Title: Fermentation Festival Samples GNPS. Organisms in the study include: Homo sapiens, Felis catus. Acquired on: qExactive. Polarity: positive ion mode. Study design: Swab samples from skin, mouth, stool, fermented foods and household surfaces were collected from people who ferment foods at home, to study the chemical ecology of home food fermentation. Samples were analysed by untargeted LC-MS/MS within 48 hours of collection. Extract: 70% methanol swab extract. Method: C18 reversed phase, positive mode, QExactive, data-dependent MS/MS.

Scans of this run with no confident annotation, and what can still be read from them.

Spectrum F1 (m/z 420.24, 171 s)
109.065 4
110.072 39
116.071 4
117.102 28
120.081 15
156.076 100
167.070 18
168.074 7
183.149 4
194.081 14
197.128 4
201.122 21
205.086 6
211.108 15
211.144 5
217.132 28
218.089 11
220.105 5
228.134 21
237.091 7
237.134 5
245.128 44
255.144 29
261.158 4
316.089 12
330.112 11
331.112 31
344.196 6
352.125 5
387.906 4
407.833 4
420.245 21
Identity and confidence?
Low-mass fragments fit 156.076 C6H10N3O2+, 120.081 C8H10N+, 117.102 C5H13N2O+. Possible markers: 120.081 (phenylalanine immonium).

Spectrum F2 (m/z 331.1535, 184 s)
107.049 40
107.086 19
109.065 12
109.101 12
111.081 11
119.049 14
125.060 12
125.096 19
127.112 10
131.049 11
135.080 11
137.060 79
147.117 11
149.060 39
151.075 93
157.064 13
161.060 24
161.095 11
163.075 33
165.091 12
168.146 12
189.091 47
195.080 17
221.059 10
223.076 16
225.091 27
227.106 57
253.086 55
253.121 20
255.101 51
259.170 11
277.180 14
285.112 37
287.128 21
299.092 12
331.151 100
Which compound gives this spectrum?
Low-mass fragments fit 147.117 C11H15+, 135.080 C9H11O+, 127.112 C8H15O+, 125.096 C8H13O+, 125.060 C7H9O2+, 111.081 C7H11O+, 109.101 C8H13+, 109.065 C7H9O+, 107.086 C8H11+, 107.049 C7H7O+. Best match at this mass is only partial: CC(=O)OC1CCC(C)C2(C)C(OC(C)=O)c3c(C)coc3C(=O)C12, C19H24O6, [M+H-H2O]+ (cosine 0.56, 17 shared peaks).

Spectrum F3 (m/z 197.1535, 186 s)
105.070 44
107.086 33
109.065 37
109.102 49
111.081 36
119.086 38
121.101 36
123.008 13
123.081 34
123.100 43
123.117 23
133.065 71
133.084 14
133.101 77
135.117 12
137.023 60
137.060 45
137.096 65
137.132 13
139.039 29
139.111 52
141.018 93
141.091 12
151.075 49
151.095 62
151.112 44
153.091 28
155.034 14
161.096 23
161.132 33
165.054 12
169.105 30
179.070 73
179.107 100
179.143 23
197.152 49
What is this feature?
Low-mass fragments fit 151.112 C10H15O+, 141.091 C8H13O2+, 137.132 C10H17+, 137.096 C9H13O+, 135.117 C10H15+, 123.117 C9H15+, 123.081 C8H11O+, 121.101 C9H13+, 111.081 C7H11O+, 109.102 C8H13+, 109.065 C7H9O+, 107.086 C8H11+.
